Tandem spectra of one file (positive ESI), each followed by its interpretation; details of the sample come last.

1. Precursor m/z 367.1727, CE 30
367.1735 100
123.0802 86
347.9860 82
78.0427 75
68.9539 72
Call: Ion formula C17H28NaO7+; adduct and structure open. This ion alone may not settle the call. The spectrum may be mixed. It comes off at 0.5 min.

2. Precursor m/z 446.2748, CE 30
88.1119 100 C5H14N+
151.3204 24
127.7700 22
378.7392 21
Call: Ion formula probably C22H40NO8+. This scan alone may not settle the call. The spectrum may be mixed. It comes off at 0.5 min.

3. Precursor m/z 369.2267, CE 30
209.0791 100
237.1110 78 C13H17O4+
99.0444 77 C5H7O2+
179.1058 66 C11H15O2+
Call: Ion formula probably C20H33O6+. This scan alone may not settle the call. The spectrum may be mixed. It comes off at 0.5 min.

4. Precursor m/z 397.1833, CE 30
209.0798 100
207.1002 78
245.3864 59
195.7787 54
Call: Ion formula probably C18H30NaO8+. This ion alone may not settle the call. The spectrum may be mixed. It comes off at 0.5 min.

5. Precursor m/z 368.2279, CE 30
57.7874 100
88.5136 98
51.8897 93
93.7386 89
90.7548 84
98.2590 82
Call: Ion formula C16H34NO8+; adduct and structure open. This ion alone may not settle the call. Much of the strong signal is not assigned to this ion. It comes off at 0.5 min.

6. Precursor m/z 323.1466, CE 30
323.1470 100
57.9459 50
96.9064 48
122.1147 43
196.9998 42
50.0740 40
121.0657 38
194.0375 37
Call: Ion formula C15H24NaO6+; adduct and structure open. This ion alone may not settle the call. Much of the strong signal is not assigned to this ion. The spectrum may be mixed. It comes off at 0.5 min.

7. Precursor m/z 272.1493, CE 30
111.0439 100 C6H7O2+
167.1063 84 C10H15O2+
255.1227 51 C13H19O5+ loss of NH3
90.8810 32
237.1122 32 C13H17O4+ loss of H2O + NH3
136.8636 30
84.9820 29
87.1014 28
98.0554 27
65.9515 26
211.8215 25
Call: Ion formula probably C13H22NO5+. This scan alone may not settle the call. It comes off at 0.5 min.

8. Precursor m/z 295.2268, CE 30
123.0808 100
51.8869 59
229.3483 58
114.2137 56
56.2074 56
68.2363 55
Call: Ion formula C18H31O3+; adduct and structure open. This scan alone may not settle the call. The spectrum may be mixed. It comes off at 0.5 min.

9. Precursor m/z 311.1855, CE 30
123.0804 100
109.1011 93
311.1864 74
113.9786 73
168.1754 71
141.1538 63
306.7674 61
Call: Ion formula probably C17H27O5+. This scan alone may not settle the call. Much of the strong signal is not assigned to this ion. The spectrum may be mixed. It comes off at 0.5 min.

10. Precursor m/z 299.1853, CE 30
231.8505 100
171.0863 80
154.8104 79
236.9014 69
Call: Ion formula probably C16H27O5+. This ion alone may not settle the call. Much of the strong signal is not assigned to this ion. The spectrum may be mixed. It comes off at 0.5 min.

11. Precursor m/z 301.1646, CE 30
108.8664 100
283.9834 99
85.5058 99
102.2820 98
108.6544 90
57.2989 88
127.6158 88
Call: Ion formula probably C15H25O6+. This scan alone may not settle the call. Much of the strong signal is not assigned to this ion. It comes off at 0.5 min.

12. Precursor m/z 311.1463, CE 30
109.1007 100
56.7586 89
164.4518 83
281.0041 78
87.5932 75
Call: Ion formula probably C14H24NaO6+. This ion alone may not settle the call. Much of the strong signal is not assigned to this ion. The spectrum may be mixed. It comes off at 0.5 min.

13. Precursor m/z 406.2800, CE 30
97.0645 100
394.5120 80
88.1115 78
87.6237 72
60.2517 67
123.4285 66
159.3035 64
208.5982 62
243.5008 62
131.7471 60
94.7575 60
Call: Ion formula probably C20H40NO7+. This scan alone may not settle the call. Much of the strong signal is not assigned to this ion. The spectrum may be mixed. It comes off at 0.5 min.

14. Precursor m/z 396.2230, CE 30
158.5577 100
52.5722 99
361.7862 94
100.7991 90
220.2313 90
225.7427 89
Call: Ion formula probably C17H34NO9+. This ion alone may not settle the call. Much of the strong signal is not assigned to this ion. It comes off at 0.5 min.

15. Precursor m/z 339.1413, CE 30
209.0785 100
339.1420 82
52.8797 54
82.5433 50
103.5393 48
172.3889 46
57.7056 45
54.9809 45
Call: Ion formula C15H24NaO7+; adduct and structure open. This ion alone may not settle the call. Much of the strong signal is not assigned to this ion. The spectrum may be mixed. It comes off at 0.5 min.

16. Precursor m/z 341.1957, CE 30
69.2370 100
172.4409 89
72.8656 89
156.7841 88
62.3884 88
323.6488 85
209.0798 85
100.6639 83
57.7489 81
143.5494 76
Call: Ion formula probably C18H29O6+. This scan alone may not settle the call. Much of the strong signal is not assigned to this ion. The spectrum may be mixed. It comes off at 0.5 min.

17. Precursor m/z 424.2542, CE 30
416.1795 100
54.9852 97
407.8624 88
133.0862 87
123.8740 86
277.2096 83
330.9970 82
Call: Ion formula probably C19H38NO9+. This ion alone may not settle the call. Much of the strong signal is not assigned to this ion. It comes off at 0.5 min.

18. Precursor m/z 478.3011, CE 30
97.0646 100 C6H9O+
88.1119 92
99.0439 91 C5H7O2+
59.0603 83
113.0596 62 C6H9O2+
123.0801 57 C8H11O+
115.0752 52 C6H11O2+
101.0595 44 C5H9O2+
109.0647 32 C7H9O+
111.0801 32 C7H11O+
95.0854 31 C7H11+
102.1276 25
169.0866 23 C9H13O3+
157.0858 22 C8H13O3+
60.0806 21
121.1009 20 C9H13+
74.0963 19
141.0915 17 C8H13O2+
139.0759 16 C8H11O2+
69.0700 15 C5H9+
71.0491 15 C4H7O+
59.0492 14 C3H7O+
131.0705 14 C6H11O3+
137.0960 14 C9H13O+
55.0542 13 C4H7+
73.0647 13 C4H9O+
123.0421 13
125.0600 13 C7H9O2+
Call: Ion formula probably C23H44NO9+. This spectrum alone may not be enough to confirm it. It comes off at 0.5 min.

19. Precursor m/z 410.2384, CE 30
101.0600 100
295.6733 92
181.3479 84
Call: Ion formula C18H36NO9+; adduct and structure open. This ion alone may not settle the call. Much of the strong signal is not assigned to this ion. The spectrum may be mixed. It comes off at 0.5 min.

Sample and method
Species: Caenorhabditis elegans
Mass spectrometer: Thermo Orbitrap ID-X Tribrid
Material: whole worms (day 1 adults)
Method: positive mode lipidomics, C18
Genotype: osm-8(dr170) mutant
Medium: NGM plates with OP50, 51 mM NaCl
Time: day 1 adult
Sample: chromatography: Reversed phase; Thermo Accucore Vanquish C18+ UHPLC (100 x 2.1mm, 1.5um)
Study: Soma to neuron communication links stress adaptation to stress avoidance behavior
